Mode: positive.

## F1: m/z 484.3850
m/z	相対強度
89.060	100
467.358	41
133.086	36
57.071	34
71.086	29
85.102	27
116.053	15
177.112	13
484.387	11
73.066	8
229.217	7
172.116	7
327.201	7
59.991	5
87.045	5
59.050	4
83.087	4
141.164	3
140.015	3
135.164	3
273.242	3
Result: [M+NH4]+ of C24H50O8; a weak lead is CCCCCCCCCCOCCOCCOCCOCCOCCOCCOCCO or something close to it. Likely class: Organooxygen compounds. Confidence 0.66. Retention time: 4.4 min.
Assigned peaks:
  484.387 C24H54NO8+ (precursor)
  467.358 C24H51O8+ (loss of NH3)
  327.201 C14H31O8+
  229.217 C14H29O2+
  177.112 C8H17O4+
  133.086 C6H13O3+
  89.060 C4H9O2+
  87.045 C4H7O2+
  85.102 C6H13+
  83.087 C6H11+
  73.066 C4H9O+
  71.086 C5H11+
  59.050 C3H7O+
  57.071 C4H9+
Candidates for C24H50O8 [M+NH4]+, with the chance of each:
  CCCCCCCCCCOCCOCCOCCOCCOCCOCCOCCO, p=0.66
  something else, p=0.34

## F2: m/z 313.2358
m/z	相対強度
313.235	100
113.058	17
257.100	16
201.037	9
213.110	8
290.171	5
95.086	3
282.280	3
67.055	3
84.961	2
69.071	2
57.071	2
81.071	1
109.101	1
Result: Ion formula C16H34NaO4+; adduct and structure open. This ion alone may not settle the call. Retention time: 4.2 min.

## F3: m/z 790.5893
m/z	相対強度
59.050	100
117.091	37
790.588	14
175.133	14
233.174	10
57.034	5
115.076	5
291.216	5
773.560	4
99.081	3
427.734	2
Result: Likely CC(O)COC(C)COC(C)COC(C)COC(C)COC(C)COC(C)COC(C)COC(C)COC(C)COC(C)COC(C)COC(C)CO (C39H80O14, [M+NH4]+). Likely class: Organooxygen compounds. Confidence 0.77. Retention time: 4.2 min.
Assigned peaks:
  790.588 C39H84NO14+ (precursor)
  773.560 C39H81O14+ (loss of NH3)
  291.216 C15H31O5+
  233.174 C12H25O4+
  175.133 C9H19O3+
  117.091 C6H13O2+
  115.076 C6H11O2+
  59.050 C3H7O+
  57.034 C3H5O+
Candidates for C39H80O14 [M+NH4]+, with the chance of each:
  CC(O)COC(C)COC(C)COC(C)COC(C)COC(C)COC(C)COC(C)COC(C)COC(C)COC(C)COC(C)COC(C)CO, p=0.77
  something else, p=0.23

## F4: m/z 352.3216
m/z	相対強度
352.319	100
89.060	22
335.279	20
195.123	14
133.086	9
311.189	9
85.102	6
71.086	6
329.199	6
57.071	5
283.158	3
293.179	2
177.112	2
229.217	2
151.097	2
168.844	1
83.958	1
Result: Small ions: 89.060 C4H9O2+, 85.102 C6H13+, 71.086 C5H11+, 57.071 C4H9+. Commonly read as 89.060 (polyethylene glycol unit), though other structures fit. Retention time: 4.3 min.

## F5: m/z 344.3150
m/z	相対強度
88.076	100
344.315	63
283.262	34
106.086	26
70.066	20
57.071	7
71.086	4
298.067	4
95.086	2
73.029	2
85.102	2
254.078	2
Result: [M+H]+ of C20H41NO3; a weak lead is N,N-bis(2-hydroxyethyl)hexadecanamide, CCCCCCCCCCCCCCCC(=O)N(CCO)CCO or something close to it. Likely class: Fatty Acyls. Confidence 0.64. Retention time: 4.5 min.
Assigned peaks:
  344.315 C20H42NO3+ (precursor)
  283.262 C18H35O2+ (loss of C2H7NO)
  106.086 C4H12NO2+
  88.076 C4H10NO+
  71.086 C5H11+
  70.066 C4H8N+
  57.071 C4H9+
Candidates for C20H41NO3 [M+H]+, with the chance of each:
  N,N-bis(2-hydroxyethyl)hexadecanamide, CCCCCCCCCCCCCCCC(=O)N(CCO)CCO, p=0.64
  2-(2-hydroxyethylamino)ethyl hexadecanoate, CCCCCCCCCCCCCCCC(=O)OCCNCCO (in silico), p=0.04
  something else, p=0.32

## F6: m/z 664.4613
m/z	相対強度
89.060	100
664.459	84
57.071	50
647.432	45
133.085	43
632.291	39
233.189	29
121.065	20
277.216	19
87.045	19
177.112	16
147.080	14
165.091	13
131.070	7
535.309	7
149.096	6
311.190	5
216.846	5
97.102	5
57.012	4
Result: Small ions: 89.060 C4H9O2+, 87.045 C4H7O2+, 57.071 C4H9+. Commonly read as 89.060 (polyethylene glycol unit), though other structures fit. Tentative formulas, best first: C34H66NO11+, score 0.37; C34H67NO9P+, score 0.10. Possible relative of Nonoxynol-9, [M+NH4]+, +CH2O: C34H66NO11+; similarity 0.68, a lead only. Retention time: 4.5 min.

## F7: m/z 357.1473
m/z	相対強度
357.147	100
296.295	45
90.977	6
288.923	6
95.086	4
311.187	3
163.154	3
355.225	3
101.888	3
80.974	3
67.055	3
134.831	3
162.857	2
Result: Small ions: 95.086 C7H11+, 67.055 C5H7+. Retention time: 4.3 min.

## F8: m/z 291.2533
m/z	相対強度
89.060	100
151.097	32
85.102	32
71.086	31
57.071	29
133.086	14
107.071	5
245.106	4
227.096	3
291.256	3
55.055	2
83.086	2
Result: Likely 2-[2-(2-decoxyethoxy)ethoxy]ethanol, CCCCCCCCCCOCCOCCOCCO or a close isomer (C16H34O4, [M+H]+). Likely class: Organooxygen compounds. Confidence 0.72. Retention time: 4.3 min.
Assigned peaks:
  291.256 C16H35O4+ (precursor)
  151.097 C6H15O4+
  107.071 C4H11O3+
  85.102 C6H13+
  71.086 C5H11+
  57.071 C4H9+
Candidates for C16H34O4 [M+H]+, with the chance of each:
  2-[2-(2-decoxyethoxy)ethoxy]ethanol, CCCCCCCCCCOCCOCCOCCO, p=0.72
  something else, p=0.28

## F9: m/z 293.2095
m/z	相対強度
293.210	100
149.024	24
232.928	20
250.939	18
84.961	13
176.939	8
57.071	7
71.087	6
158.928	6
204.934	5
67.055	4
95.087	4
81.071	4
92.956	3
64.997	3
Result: Tentative composition C18H29O3+. The call may need more than this one scan. Retention time: 4.2 min.

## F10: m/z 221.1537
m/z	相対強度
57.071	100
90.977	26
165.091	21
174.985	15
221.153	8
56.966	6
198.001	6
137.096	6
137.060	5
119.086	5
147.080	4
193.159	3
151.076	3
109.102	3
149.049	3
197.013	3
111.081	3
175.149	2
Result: Likely 2,6-Di-tert-butyl-1,4-benzoquinone, CC(C)(C)C1=CC(=O)C=C(C(C)(C)C)C1=O (C14H20O2, [M+H]+). Likely class: Prenol lipids. Confidence 0.78. Retention time: 4.5 min.
Assigned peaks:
  221.153 C14H21O2+ (precursor)
  165.091 C10H13O2+ (*C1=CC(=O)C=C(C(C)(C)C)C1=O)
  137.096 C9H13O+ (loss of C5H8O)
  137.060 C8H9O2+ (loss of C6H12)
  119.086 C9H11+
  57.071 C4H9+ (*C(C)(C)C)
Candidates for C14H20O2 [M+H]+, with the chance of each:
  2,6-Di-tert-butyl-1,4-benzoquinone, CC(C)(C)C1=CC(=O)C=C(C(C)(C)C)C1=O, p=0.78
  CC(C)(C)C1=CC(=O)C(C(C)(C)C)=CC1=O, p=0.08
  something else, p=0.14

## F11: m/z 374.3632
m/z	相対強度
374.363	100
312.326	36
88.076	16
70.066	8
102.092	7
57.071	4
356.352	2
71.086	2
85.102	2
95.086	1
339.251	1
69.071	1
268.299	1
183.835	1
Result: [M+H]+ of C22H47NO3; a weak lead is 2-[hexadecyl-[2-(2-hydroxyethoxy)ethyl]amino]ethanol, CCCCCCCCCCCCCCCCN(CCO)CCOCCO or something close to it. Confidence 0.61. Retention time: 4.3 min.
Assigned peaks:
  374.363 C22H48NO3+ (precursor)
  356.352 C22H46NO2+ (loss of H2O)
  312.326 C20H42NO+ (loss of C2H6O2)
  102.092 C5H12NO+
  88.076 C4H10NO+
  85.102 C6H13+
  71.086 C5H11+
  70.066 C4H8N+
  57.071 C4H9+
Candidates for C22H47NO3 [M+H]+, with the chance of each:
  2-[hexadecyl-[2-(2-hydroxyethoxy)ethyl]amino]ethanol, CCCCCCCCCCCCCCCCN(CCO)CCOCCO, p=0.61
  something else, p=0.39

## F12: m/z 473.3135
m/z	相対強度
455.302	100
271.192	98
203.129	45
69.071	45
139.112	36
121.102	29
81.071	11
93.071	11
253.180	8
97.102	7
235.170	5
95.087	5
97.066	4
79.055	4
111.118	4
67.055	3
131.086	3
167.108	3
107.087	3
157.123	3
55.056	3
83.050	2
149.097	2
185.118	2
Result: Tentative composition C26H41N4O4+. The call may need more than this one scan. Confidence 0.62. Retention time: 4.1 min.
Assigned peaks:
  455.302 C26H39N4O3+ (loss of H2O)
  253.180 C15H25O3+
  235.170 C15H23O2+
  139.112 C9H15O+
  121.102 C9H13+
  97.102 C7H13+
  97.066 C6H9O+
  95.087 C7H11+
  93.071 C7H9+
  81.071 C6H9+
  79.055 C6H7+
  69.071 C5H9+
Candidates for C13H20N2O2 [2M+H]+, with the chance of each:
  N-(4-aminobutyl)-3-(4-hydroxyphenyl)propanimidic acid, NCCCCNC(=O)CCc1ccc(O)cc1, p=0.16
  N-(4-aminobutyl)-3-(2-hydroxyphenyl)propanamide, NCCCCNC(=O)CCc1ccccc1O, p=0.11
  N-(4-aminobutyl)-3-phenoxypropanamide, NCCCCNC(=O)CCOc1ccccc1, p=0.08
  NCCCCNCC1COc2ccccc2O1, p=0.03
  something else, p=0.62

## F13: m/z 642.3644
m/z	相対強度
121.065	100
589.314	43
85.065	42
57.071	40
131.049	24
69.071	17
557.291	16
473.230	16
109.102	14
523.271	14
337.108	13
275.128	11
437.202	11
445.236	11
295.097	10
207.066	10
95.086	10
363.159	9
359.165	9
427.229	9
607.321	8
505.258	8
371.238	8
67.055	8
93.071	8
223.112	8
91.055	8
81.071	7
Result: Small ions: 109.102 C8H13+, 95.086 C7H11+, 93.071 C7H9+, 91.055 C7H7+, 81.071 C6H9+, 69.071 C5H9+, 67.055 C5H7+, 57.071 C4H9+. Retention time: 4.3 min.

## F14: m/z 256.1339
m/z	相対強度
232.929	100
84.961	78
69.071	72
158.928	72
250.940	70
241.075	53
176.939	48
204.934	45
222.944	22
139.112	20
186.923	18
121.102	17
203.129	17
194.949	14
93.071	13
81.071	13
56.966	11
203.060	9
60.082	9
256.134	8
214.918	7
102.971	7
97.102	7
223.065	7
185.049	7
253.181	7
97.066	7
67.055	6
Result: Tentative composition C16H18NO2+. The call may need more than this one scan. Some main peaks are unassigned, so the spectrum may be mixed. Retention time: 4.1 min.

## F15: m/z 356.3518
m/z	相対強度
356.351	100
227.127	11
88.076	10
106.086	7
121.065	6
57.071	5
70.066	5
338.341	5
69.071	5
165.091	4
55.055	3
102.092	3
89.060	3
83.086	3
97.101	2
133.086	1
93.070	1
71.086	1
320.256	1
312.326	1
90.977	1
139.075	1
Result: Ion formula C22H46NO2+; adduct and structure open. Confidence 1.00. Retention time: 4.4 min.
Assigned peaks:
  356.351 C22H46NO2+ (precursor)
  338.341 C22H44NO+ (loss of H2O)
  312.326 C20H42NO+ (loss of C2H4O)
  106.086 C4H12NO2+
  102.092 C5H12NO+
  97.101 C7H13+
  93.070 C7H9+
  88.076 C4H10NO+
  83.086 C6H11+
  71.086 C5H11+
  70.066 C4H8N+
  69.071 C5H9+
  57.071 C4H9+
  55.055 C4H7+

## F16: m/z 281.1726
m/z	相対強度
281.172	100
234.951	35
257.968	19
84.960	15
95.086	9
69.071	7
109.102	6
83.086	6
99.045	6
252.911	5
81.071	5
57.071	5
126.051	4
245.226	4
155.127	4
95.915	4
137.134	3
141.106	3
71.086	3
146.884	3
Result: Small ions: 137.134 C10H17+, 109.102 C8H13+, 95.086 C7H11+, 83.086 C6H11+, 81.071 C6H9+, 71.086 C5H11+, 69.071 C5H9+, 57.071 C4H9+. Retention time: 4.3 min.

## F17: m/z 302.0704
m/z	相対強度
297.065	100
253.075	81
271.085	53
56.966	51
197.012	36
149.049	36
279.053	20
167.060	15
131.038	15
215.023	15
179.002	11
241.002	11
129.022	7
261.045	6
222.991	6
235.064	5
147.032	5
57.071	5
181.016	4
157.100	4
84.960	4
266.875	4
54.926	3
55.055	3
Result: Reads as calcium adduct ion (CaC14H16NO4+). Confidence 0.79. Retention time: 4.5 min.

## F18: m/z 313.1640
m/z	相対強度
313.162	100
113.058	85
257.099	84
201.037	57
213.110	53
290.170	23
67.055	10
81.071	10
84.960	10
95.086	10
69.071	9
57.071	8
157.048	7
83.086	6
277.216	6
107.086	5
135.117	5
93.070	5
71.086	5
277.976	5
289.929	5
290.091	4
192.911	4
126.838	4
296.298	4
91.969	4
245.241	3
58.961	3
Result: C14H26NaO6+; most likely C14H26O6 as [M+Na]+. No structure assigned. Confidence 0.71. Retention time: 4.2 min.
Assigned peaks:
  313.162 C14H26NaO6+ (precursor)
  257.099 C10H18NaO6+ (loss of C4H8)
  213.110 C9H18NaO4+
  201.037 C6H10NaO6+
  157.048 C5H10NaO4+
  135.117 C10H15+
  113.058 C4H10NaO2+
  107.086 C8H11+
  95.086 C7H11+
  93.070 C7H9+
  83.086 C6H11+
  81.071 C6H9+
  71.086 C5H11+
  69.071 C5H9+
  67.055 C5H7+
  57.071 C4H9+
Candidates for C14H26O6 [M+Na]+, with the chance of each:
  CC(C)(C)OC(=O)OCCCCOC(=O)OC(C)(C)C (in silico), p=0.14
  something else, p=0.86

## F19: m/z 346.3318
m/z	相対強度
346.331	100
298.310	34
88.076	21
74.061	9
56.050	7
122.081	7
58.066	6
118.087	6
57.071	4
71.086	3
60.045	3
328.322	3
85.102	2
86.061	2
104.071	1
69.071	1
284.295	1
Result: [M+H]+ of C20H43NO3; a weak lead is N,N-bis(2-hydroxyethyl)hexadecan-1-amine oxide, CCCCCCCCCCCCCCCC[N+]([O-])(CCO)CCO or something close to it. Likely class: Organonitrogen compounds. Confidence 0.61. Retention time: 4.3 min.
Assigned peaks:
  346.331 C20H44NO3+ (precursor)
  328.322 C20H42NO2+ (loss of H2O)
  298.310 C19H40NO+ (loss of CH4O2)
  122.081 C4H12NO3+
  118.087 C5H12NO2+
  88.076 C4H10NO+
  86.061 C4H8NO+
  85.102 C6H13+
  74.061 C3H8NO+
  71.086 C5H11+
  60.045 C2H6NO+
  58.066 C3H8N+
  57.071 C4H9+
  56.050 C3H6N+
Candidates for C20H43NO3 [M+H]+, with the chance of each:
  N,N-bis(2-hydroxyethyl)hexadecan-1-amine oxide, CCCCCCCCCCCCCCCC[N+]([O-])(CCO)CCO, p=0.61
  something else, p=0.39

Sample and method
Mass spectrometer: LTQ Orbitrap
Preparation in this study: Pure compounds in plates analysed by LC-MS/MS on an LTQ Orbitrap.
Sample metadata: run type: standard; method: LTQ Orbitrap, LC-MS/MS; material: pure plant-derived natural compounds
Title: MSMS-Chooser-[PF076-STDS-01]
Tags: Natural Products, Pure Compounds, Plant isolated compounds
